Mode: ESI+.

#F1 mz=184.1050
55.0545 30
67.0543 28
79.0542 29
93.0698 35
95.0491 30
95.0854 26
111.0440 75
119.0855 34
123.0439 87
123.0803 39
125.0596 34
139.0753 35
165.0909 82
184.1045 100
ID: Likely formula C10H14O3 ([M+H]+, ion C10H15O3+). What was isolated is the M+1 isotope of that ion. Confidence 0.75. Eluted at 67 s.

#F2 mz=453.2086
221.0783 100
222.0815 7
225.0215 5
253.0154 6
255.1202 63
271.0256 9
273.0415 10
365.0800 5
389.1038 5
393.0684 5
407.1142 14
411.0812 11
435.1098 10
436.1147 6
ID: Best ion formula, uncertain: C21H34NaO9+. Confidence 0.59. Eluted at 65 s.
Peak formulas, by exact mass: 221.0783 = C10H14NaO4+; 225.0215 = C4H10NaO9+; 255.1202 = C11H20NaO5+

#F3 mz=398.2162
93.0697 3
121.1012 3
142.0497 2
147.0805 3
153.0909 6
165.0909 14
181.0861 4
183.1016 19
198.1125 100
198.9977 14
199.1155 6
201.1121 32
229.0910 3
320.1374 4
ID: Best ion formula, uncertain: C20H32NO7+. Confidence 0.51. Eluted at 85 s.
Peak formulas, by exact mass: 153.0909 = C9H13O2+; 165.0909 = C10H13O2+; 181.0861 = C10H13O3+; 183.1016 = C10H15O3+; 198.1125 = C10H16NO3+; 201.1121 = C10H17O4+

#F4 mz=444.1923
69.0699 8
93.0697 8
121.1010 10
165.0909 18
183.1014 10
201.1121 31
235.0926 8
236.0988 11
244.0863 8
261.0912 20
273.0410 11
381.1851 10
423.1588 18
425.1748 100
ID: Low-mass fragments fit 93.0697 C7H9+, 69.0699 C5H9+. No confident formula. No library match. Eluted at 73 s.

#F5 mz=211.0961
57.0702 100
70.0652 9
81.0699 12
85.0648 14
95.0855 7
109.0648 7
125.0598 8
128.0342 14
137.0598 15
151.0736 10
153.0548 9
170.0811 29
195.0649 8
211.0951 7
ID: Best ion formula, uncertain: C11H15O4+. Confidence 0.86. Eluted at 103 s.
Peak formulas, by exact mass: 57.0702 = C4H9+; 81.0699 = C6H9+; 85.0648 = C5H9O+; 95.0855 = C7H11+; 109.0648 = C7H9O+; 125.0598 = C7H9O2+; 137.0598 = C8H9O2+; 153.0548 = C8H9O3+; 195.0649 = C10H11O4+; 211.0951 = C11H15O4+ (precursor)

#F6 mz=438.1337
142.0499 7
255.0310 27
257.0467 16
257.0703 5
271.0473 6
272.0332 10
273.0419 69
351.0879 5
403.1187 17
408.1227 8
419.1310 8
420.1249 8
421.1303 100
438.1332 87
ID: Low-mass fragments fit 142.0499 C6H8NO3+. Formula candidates: C19H24N3O7S+, score 0.16. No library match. Eluted at 102 s.

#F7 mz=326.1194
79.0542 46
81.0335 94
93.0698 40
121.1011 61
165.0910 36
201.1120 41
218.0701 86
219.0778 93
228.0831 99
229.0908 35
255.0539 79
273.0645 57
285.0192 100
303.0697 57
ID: Low-mass fragments fit 165.0910 C10H13O2+, 93.0698 C7H9+, 81.0335 C5H5O+, 79.0542 C6H7+. No confident formula. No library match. Eluted at 62 s.

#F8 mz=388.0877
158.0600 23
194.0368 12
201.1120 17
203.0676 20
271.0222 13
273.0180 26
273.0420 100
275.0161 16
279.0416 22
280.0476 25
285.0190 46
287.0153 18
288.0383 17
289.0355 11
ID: No confident formula. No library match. Eluted at 68 s.

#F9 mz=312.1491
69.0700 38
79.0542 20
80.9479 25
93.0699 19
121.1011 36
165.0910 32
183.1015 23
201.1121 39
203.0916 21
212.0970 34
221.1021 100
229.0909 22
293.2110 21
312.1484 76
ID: Low-mass fragments fit 165.0910 C10H13O2+, 93.0699 C7H9+, 79.0542 C6H7+, 69.0700 C5H9+. No confident formula. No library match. Eluted at 76 s.

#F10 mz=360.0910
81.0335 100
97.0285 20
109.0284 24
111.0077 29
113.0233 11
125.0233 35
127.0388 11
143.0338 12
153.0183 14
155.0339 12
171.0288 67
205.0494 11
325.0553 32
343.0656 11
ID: Likely formula C14H14O10 ([M+NH4]+, ion C14H18NO10+). Confidence 0.81. Eluted at 52 s.
Peak formulas, by exact mass: 81.0335 = C5H5O+; 97.0285 = C5H5O2+; 109.0284 = C6H5O2+; 111.0077 = C5H3O3+; 113.0233 = C5H5O3+; 125.0233 = C6H5O3+; 127.0388 = C6H7O3+; 143.0338 = C6H7O4+; 153.0183 = C7H5O4+; 155.0339 = C7H7O4+; 171.0288 = C7H7O5+; 205.0494 = C11H9O4+; 325.0553 = C14H13O9+; 343.0656 = C14H15O10+

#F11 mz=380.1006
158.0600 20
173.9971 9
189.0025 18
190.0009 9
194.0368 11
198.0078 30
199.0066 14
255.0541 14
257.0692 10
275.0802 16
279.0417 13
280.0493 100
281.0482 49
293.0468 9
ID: No confident formula. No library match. Eluted at 66 s.

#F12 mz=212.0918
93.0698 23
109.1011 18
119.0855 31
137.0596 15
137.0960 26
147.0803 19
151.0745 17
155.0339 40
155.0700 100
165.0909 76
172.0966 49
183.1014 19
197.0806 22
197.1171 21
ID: Ion formula C10H14NO4+; adduct and structure open. This scan alone may not settle the call. Confidence 0.95. Eluted at 70 s.
Peak formulas, by exact mass: 93.0698 = C7H9+; 109.1011 = C8H13+; 119.0855 = C9H11+; 137.0596 = C8H9O2+; 137.0960 = C9H13O+; 151.0745 = C9H11O2+; 155.0339 = C7H7O4+; 155.0700 = C8H11O3+

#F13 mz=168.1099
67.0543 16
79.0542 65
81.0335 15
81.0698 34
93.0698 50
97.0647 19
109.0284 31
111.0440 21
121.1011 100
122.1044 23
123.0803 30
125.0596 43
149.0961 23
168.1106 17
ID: Ion formula C10H15O2+; adduct and structure open. What was isolated is the M+1 isotope of that ion. Confidence 0.98. Eluted at 100 s.

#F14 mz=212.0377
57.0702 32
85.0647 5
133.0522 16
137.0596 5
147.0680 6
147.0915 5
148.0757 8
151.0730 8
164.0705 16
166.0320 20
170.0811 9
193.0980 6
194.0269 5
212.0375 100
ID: Likely formula C9H9NO3S ([M+H]+, ion C9H10NO3S+). Confidence 0.82. Eluted at 82 s.
Peak formulas, by exact mass: 133.0522 = C8H7NO+•; 137.0596 = C8H9O2+; 147.0680 = C9H9NO+•; 148.0757 = C9H10NO+; 164.0705 = C9H10NO2+; 166.0320 = C8H8NOS+; 194.0269 = C9H8NO2S+; 212.0375 = C9H10NO3S+ (precursor)

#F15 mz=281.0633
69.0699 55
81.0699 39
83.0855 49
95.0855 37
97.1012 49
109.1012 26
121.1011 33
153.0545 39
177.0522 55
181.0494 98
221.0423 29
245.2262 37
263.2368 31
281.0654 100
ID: Mass differences fit C2H4O2 to 221.0423. Low-mass fragments fit 153.0545 C8H9O3+, 97.1012 C7H13+, 95.0855 C7H11+, 83.0855 C6H11+, 81.0699 C6H9+, 69.0699 C5H9+. Formula candidates: C11H14NaO7+, score 0.13. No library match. Eluted at 72 s.

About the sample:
Organism or sample type: Alternaria
Mass spectrometer: Q Exactive
Method: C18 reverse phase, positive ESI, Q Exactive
Material: fungal culture extract
Time: 3 weeks
Extract: ethyl acetate
Dataset: Chemical and Genetic Fungal Diversity
